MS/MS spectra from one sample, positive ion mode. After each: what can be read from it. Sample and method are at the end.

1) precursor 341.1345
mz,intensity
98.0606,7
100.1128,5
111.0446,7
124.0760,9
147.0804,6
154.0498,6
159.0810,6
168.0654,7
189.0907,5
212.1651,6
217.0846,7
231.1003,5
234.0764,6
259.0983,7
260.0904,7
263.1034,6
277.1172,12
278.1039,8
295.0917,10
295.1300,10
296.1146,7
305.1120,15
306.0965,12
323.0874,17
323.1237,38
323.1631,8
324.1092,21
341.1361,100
Ion formula C15H21N2O7+; adduct and structure open. It comes off at 1.0 min.
Annotated peaks: 98.0606 C5H8NO+; 100.1128 C6H14N+; 111.0446 C6H7O2+; 124.0760 C7H10NO+; 147.0804 C10H11O+; 154.0498 C7H8NO3+; 159.0810 C11H11O+; 168.0654 C8H10NO3+; 189.0907 C12H13O2+; 234.0764 C12H12NO4+; 260.0904 C11H16O7+•; 263.1034 C13H15N2O4+ (C2H6O3 lost); 278.1039 C14H16NO5+ (CH5NO2 lost); 295.1300 C14H19N2O5+ (CH2O2 lost); 296.1146 C14H18NO6+ (CH3NO lost); 324.1092 C15H18NO7+ (NH3 lost); 341.1361 C15H21N2O7+ (precursor)

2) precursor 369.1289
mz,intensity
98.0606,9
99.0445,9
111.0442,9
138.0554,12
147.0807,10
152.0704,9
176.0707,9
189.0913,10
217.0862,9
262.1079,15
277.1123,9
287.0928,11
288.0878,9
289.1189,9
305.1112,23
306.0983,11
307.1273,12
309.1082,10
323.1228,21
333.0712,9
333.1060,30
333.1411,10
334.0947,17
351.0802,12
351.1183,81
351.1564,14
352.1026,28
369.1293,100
Best ion formula, uncertain: C16H21N2O8+. This ion alone may not settle the call. It comes off at 1.0 min.

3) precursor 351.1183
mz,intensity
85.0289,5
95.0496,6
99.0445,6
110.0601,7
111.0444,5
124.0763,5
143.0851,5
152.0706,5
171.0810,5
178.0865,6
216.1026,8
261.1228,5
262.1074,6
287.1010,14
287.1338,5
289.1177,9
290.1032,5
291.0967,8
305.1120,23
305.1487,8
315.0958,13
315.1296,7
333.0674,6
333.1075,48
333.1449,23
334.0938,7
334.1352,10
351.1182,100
Best ion formula, uncertain: C16H19N2O7+. A better scan would help confirm this. It comes off at 1.1 min.

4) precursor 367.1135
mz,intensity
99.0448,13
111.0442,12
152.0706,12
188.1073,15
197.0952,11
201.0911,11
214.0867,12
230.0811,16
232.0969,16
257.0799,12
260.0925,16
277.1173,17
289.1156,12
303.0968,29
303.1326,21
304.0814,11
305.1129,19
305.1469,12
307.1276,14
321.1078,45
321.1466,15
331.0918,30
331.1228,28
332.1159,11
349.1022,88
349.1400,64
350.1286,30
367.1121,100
By mass alone: 152.0706 C8H10NO2+, 111.0442 C6H7O2+, 99.0448 C5H7O2+. No confident formula. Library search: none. It comes off at 1.1 min.

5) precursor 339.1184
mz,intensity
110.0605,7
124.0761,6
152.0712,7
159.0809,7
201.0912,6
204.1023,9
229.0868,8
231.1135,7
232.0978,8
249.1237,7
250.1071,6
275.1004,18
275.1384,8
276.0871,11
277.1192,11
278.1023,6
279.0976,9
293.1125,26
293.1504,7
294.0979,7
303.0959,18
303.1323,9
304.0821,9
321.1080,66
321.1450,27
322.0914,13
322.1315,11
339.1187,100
C15H19N2O7+; most likely C15H18N2O7 as [M+H]+. No structure assigned. It comes off at 1.1 min.

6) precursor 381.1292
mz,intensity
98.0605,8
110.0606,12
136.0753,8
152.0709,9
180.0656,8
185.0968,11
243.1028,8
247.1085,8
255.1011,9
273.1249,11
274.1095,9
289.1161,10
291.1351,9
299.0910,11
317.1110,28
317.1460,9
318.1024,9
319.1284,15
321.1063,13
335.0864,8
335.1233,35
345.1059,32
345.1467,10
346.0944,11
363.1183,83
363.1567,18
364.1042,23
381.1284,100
Best ion formula, uncertain: C17H21N2O8+. A better scan would help confirm this. It comes off at 1.1 min.

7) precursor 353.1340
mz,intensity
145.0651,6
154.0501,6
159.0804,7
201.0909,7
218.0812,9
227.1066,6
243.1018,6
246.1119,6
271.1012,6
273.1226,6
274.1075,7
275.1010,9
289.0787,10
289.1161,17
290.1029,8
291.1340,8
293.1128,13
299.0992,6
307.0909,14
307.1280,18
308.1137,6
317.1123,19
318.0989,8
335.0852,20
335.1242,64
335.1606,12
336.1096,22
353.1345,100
Best ion formula, uncertain: C16H21N2O7+. It comes off at 1.1 min.
Annotated peaks: 145.0651 C10H9O+; 154.0501 C7H8NO3+; 159.0804 C11H11O+; 201.0909 C13H13O2+; 218.0812 C12H12NO3+; 227.1066 C15H15O2+; 243.1018 C15H15O3+; 274.1075 C15H16NO4+ (CH5NO3 lost); 275.1010 C11H17NO7+•; 289.1161 C12H19NO7+•; 290.1029 C15H16NO5+ (CH5NO2 lost); 291.1340 C15H19N2O4+ (CH2O3 lost); 308.1137 C15H18NO6+ (CH3NO lost); 318.0989 C16H16NO6+ (H2O + NH3 lost); 335.1242 C16H19N2O6+ (H2O lost); 336.1096 C16H18NO7+ (NH3 lost); 353.1345 C16H21N2O7+ (precursor)

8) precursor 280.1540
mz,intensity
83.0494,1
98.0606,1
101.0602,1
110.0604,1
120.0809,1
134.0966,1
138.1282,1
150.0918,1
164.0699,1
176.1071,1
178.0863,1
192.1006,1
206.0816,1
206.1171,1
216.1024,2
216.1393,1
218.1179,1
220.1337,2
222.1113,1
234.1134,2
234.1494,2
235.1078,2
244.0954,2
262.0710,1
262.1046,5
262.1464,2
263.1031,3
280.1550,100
Ion formula C15H22NO4+; adduct and structure open. It comes off at 1.2 min.
Annotated peaks: 83.0494 C5H7O+; 98.0606 C5H8NO+; 101.0602 C5H9O2+; 110.0604 C6H8NO+; 120.0809 C8H10N+; 134.0966 C9H12N+; 138.1282 C9H16N+; 150.0918 C9H12NO+; 176.1071 C11H14NO+; 178.0863 C10H12NO2+; 206.0816 C11H12NO3+ (C4H10O lost); 216.1024 C13H14NO2+ (C2H8O2 lost); 216.1393 C14H18NO+ (CH2O2 + H2O lost); 218.1179 C13H16NO2+ (C2H6O2 lost); 220.1337 C13H18NO2+ (C2H4O2 lost); 234.1134 C13H16NO3+ (C2H6O lost); 234.1494 C14H20NO2+ (CH2O2 lost); 280.1550 C15H22NO4+ (precursor)

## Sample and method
Source given for the study: environmental samples
Acquired on: Q Exactive
Preparation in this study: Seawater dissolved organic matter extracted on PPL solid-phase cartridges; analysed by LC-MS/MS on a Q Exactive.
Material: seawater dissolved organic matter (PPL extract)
Extract: PPL solid phase extraction
Setting: coastal survey (MBHUI)
Project: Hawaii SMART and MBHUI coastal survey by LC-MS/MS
Keywords: DOM, Hawaii, Non-targeted LC-MS/MS
